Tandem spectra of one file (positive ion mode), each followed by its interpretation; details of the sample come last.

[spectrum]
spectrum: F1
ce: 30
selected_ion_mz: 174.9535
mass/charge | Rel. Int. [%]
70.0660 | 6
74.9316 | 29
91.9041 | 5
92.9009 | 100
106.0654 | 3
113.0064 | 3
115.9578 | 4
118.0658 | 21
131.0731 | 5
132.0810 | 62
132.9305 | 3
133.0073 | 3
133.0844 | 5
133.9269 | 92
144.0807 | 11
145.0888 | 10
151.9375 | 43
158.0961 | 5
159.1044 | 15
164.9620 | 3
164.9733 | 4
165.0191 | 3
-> Unassigned. The spectrum may be mixed. RT 56 s.

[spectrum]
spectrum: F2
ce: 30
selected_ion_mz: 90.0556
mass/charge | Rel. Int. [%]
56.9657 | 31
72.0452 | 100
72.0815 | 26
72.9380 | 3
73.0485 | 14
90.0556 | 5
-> Ion C3H8NO2+, likely [M+H]+ of C3H7NO2; structure open. Confidence 0.85. RT 48 s.
Chance of each structure for C3H7NO2 [M+H]+: Alanine, CC(N)C(=O)O 23%; 1-amino-1-hydroxypropan-2-one, CC(=O)C(N)O 4%; other 73%
Peaks: 72.0452 C3H6NO+ loss of H2O; 90.0556 C3H8NO2+ (precursor)

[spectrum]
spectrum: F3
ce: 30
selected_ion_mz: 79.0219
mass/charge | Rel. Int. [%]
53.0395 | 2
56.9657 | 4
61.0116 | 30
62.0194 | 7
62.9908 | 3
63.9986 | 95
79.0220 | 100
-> Tentative composition C2H7OS+. Confidence 0.90. RT 51 s.
Chance of each structure for C2H6OS [M+H]+: Dimethyl sulfoxide, C[S+](C)[O-] 41%; 2-Mercaptoethanol, OCCS 4%; other 55%
Peaks: 61.0116 C2H5S+ loss of H2O; 79.0220 C2H7OS+ (precursor)

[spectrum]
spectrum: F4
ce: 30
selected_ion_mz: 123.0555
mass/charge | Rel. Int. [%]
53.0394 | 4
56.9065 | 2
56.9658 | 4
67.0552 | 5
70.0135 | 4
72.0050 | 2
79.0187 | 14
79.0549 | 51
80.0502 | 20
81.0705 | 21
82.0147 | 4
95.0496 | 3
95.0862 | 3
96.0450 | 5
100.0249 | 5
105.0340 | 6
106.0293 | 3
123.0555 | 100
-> Best structure, with high confidence: Nicotinamide, NC(=O)c1cccnc1 (C6H6N2O, [M+H]+). The spectrum may be mixed. RT 54 s.

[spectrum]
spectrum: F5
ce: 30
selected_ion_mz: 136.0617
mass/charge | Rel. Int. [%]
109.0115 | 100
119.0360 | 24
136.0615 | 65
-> The ion is C5H6N5+. This scan alone may not settle the call. The spectrum may be mixed. RT 53 s.

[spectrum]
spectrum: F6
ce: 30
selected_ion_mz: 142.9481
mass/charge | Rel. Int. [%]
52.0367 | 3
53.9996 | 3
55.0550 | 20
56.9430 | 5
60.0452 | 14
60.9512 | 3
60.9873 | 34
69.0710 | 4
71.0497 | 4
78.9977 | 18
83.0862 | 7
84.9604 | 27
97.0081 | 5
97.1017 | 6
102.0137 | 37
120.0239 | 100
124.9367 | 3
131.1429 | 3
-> No confident match or formula. The spectrum may be mixed. RT 52 s.

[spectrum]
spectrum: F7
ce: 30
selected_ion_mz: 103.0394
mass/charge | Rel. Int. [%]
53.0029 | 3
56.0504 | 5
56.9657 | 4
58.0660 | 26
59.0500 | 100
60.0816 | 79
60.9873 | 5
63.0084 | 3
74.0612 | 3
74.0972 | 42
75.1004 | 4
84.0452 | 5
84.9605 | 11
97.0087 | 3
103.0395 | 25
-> Tentative composition C4H7O3+. Possibly formed in the source. RT 51 s.

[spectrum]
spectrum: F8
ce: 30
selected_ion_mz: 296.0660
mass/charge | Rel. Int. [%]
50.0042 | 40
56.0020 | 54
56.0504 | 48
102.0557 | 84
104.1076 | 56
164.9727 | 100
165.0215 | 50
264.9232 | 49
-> [M+K]+ of C8H20NO6P; best candidate, uncertain: Glycero-3-phosphocholine, C[N+](C)(C)CCOP(=O)([O-])OCC(O)CO. Confidence 0.56. RT 49 s.
Peaks: 56.0504 C3H6N+; 102.0557 C4H8NO2+; 104.1076 C5H14NO+; 164.9727 C2H7KO4P+

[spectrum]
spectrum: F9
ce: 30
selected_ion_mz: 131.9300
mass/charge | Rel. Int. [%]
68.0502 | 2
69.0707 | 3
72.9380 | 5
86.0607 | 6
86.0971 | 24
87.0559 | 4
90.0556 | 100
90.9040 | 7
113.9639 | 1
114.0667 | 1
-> Unassigned. The spectrum may be mixed. RT 52 s.

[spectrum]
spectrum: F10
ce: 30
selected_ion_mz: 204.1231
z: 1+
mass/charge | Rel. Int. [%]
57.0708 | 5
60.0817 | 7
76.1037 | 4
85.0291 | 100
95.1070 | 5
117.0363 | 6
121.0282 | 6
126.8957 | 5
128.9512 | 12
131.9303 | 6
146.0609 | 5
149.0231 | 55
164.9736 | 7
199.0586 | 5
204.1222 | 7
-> The ion is C9H18NO4+. This scan alone may not settle the call. Confidence 0.95. RT 54 s.
Peaks: 57.0708 C4H9+; 60.0817 C3H10N+; 85.0291 C4H5O2+; 204.1222 C9H18NO4+ (precursor)

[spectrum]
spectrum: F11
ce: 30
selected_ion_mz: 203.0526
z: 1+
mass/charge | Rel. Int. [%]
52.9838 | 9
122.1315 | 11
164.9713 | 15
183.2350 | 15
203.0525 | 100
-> Tentative composition C6H12NaO6+. This scan alone may not settle the call. RT 50 s.

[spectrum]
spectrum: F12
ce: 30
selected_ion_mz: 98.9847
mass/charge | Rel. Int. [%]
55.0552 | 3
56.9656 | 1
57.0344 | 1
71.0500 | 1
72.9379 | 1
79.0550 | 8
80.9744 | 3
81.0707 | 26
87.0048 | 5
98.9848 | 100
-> Losses from the precursor: H2O to 80.9744. RT 51 s.

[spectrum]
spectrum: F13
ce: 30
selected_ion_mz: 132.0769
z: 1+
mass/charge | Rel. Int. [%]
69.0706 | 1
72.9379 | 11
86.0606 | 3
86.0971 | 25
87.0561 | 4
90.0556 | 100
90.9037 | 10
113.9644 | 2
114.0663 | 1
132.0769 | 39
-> [M+H]+ of C4H9N3O2, probably Creatine, CN(CC(=O)O)C(=N)N. Class: Carboxylic acids and derivatives. Confidence 0.87. RT 56 s.
Chance of each structure for C4H9N3O2 [M+H]+: Creatine, CN(CC(=O)O)C(=N)N 87%; other 13%
Peaks: 90.0556 C3H8NO2+ loss of CH2N2; 132.0769 C4H10N3O2+ (precursor)

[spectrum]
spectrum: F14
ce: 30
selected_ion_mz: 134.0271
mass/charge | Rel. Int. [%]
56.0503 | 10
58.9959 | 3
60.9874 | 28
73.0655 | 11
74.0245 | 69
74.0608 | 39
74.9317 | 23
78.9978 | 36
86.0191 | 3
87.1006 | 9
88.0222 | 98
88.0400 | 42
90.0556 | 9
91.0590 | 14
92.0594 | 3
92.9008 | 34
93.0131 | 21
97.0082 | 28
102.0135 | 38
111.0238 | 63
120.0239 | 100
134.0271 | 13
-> The ion is C4H8NO2S+. The spectrum may be mixed. RT 54 s.

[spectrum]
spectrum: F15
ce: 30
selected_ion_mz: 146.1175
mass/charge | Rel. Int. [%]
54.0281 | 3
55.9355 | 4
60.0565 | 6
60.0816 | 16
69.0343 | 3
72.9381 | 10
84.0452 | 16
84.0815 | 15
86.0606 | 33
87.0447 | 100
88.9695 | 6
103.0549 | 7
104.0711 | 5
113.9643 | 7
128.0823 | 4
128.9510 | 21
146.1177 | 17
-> The ion is C7H16NO2+. This scan alone may not settle the call. Confidence 0.98. The spectrum may be mixed. RT 52 s.
Peaks: 60.0816 C3H10N+ loss of C4H6O2; 84.0452 C4H6NO+ loss of C3H10O; 84.0815 C5H10N+ loss of C2H6O2; 86.0606 C4H8NO+ loss of C3H8O; 87.0447 C4H7O2+ loss of C3H9N; 104.0711 C4H10NO2+ loss of C3H6; 146.1177 C7H16NO2+ (precursor)

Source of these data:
Source: Homo sapiens
Acquired on: Thermo Q Exactive Orbitrap
Strain: 5637 bladder cancer cell line
Method: positive mode, reversed phase
Time: 24 h
Material: cultured cells
This injection: sample source: T24 cells; treatment: Hypoxia plus glucose restriction
Data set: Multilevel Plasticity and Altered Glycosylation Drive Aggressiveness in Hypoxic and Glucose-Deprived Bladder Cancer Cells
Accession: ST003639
